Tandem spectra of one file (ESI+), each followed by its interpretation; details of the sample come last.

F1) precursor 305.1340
1) 305.135 | 100.0 C12H21N2O7+ precursor
2) 227.103 | 55.3 C10H15N2O4+ (C2H6O3 lost)
3) 287.125 | 45.8 C12H19N2O6+ (H2O lost)
4) 269.114 | 24.9 C12H17N2O5+ (2 H2O lost)
5) 191.082 | 21.6 C10H11N2O2+
6) 233.093 | 21.0 C12H13N2O3+ (H8O4 lost)
7) 209.093 | 19.0 C10H13N2O3+ (C2H8O4 lost)
8) 251.103 | 15.7 C12H15N2O4+ (3 H2O lost)
9) 288.108 | 8.7
10) 215.082 | 7.5 C12H11N2O2+ (H10O5 lost)
11) 205.098 | 4.5 C11H13N2O2+
12) 173.071 | 4.4 C10H9N2O+
13) 221.093 | 4.3 C11H13N2O3+ (CH8O4 lost)
14) 149.072 | 4.2 C8H9N2O+
15) 239.103 | 4.2 C11H15N2O4+ (CH6O3 lost)
16) 163.087 | 4.1 C9H11N2O+
17) 61.029 | 3.5 C2H5O2+
18) 187.087 | 2.9 C11H11N2O+
19) 179.082 | 2.7 C9H11N2O2+
20) 257.114 | 2.7 C11H17N2O5+ (CH4O2 lost)
21) 207.077 | 2.5 C10H11N2O3+ (C2H10O4 lost)
22) 223.109 | 2.3 C11H15N2O3+ (CH6O4 lost)
23) 97.029 | 2.1
24) 203.082 | 1.9
25) 225.088 | 1.9
26) 144.066 | 1.8
27) 189.066 | 1.8
28) 270.095 | 1.7
29) 197.092 | 1.7
30) 260.077 | 1.6
31) 241.119 | 1.4
32) 161.072 | 1.3
33) 177.067 | 1.2
34) 195.077 | 1.2
35) 173.043 | 1.1
Annotation: Likely Deoxyfructosazine, OCC(O)C(O)Cc1cnc(C(O)C(O)C(O)CO)cn1 or a close isomer (C12H20N2O7, [M+H]+). Class: Diazines. RT 2.0 min.
Ranked candidates for C12H20N2O7 [M+H]+: Deoxyfructosazine, OCC(O)C(O)Cc1cnc(C(O)C(O)C(O)CO)cn1 11%; OCC(O)C(O)Cc1cncc(C(O)C(O)C(O)CO)n1 11%; other 78%

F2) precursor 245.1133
1) 70.066 | 100.0 C4H8N+
2) 245.113 | 40.0 C10H17N2O5+ precursor
3) 200.092 | 39.8 C9H14NO4+ (CH3NO lost)
4) 228.087 | 32.7 C10H14NO5+ (NH3 lost)
5) 182.082 | 15.7 C9H12NO3+ (CH5NO2 lost)
6) 128.071 | 12.2 C6H10NO2+
7) 197.092 | 9.0
8) 227.103 | 8.0 C10H15N2O4+ (H2O lost)
9) 199.117 | 7.4
10) 179.082 | 6.3 C9H11N2O2+ (CH6O3 lost)
11) 120.081 | 5.7 C8H10N+
12) 209.092 | 4.4 C10H13N2O3+ (2 H2O lost)
13) 191.082 | 3.5
14) 154.087 | 3.2
15) 97.029 | 3.1
16) 184.061 | 2.7
17) 148.061 | 2.6
18) 191.046 | 2.5
19) 209.057 | 2.3
20) 163.087 | 2.0
21) 72.082 | 2.0
Annotation: Tentatively Prolylglutamic acid, O=C(O)CCC(NC(=O)C1CCCN1)C(=O)O or a related isomer (C10H16N2O5, [M+H]+). RT 2.0 min.
Ranked candidates for C10H16N2O5 [M+H]+: Prolylglutamic acid, O=C(O)CCC(NC(=O)C1CCCN1)C(=O)O 14%; other 86%

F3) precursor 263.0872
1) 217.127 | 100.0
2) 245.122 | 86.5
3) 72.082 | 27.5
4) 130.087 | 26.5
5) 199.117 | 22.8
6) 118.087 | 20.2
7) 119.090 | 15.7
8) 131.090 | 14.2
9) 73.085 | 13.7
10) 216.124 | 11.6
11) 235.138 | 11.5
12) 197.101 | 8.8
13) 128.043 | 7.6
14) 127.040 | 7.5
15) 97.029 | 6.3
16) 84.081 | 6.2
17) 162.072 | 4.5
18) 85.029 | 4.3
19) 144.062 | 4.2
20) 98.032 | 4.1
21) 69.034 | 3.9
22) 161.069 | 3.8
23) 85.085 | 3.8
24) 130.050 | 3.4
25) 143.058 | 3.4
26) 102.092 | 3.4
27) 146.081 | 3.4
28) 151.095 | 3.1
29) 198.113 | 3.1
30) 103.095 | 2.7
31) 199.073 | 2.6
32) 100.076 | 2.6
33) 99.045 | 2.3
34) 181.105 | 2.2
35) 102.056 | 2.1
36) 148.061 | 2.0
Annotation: Best ion formula, uncertain: C9H15N2O7+. The call may need more than this one scan. Much of the strong signal is not assigned to this ion. RT 2.0 min.

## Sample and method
Source given for the study: cereal vinegar sediment (food)
Instrument: Q Exactive HF-X
Method: positive mode, HSS T3, Q Exactive HF-X
Material: cereal vinegar sediment
Extract: 80% methanol
Dataset: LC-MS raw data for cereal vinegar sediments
Tags: cereal vinegar sediment, LC-MS
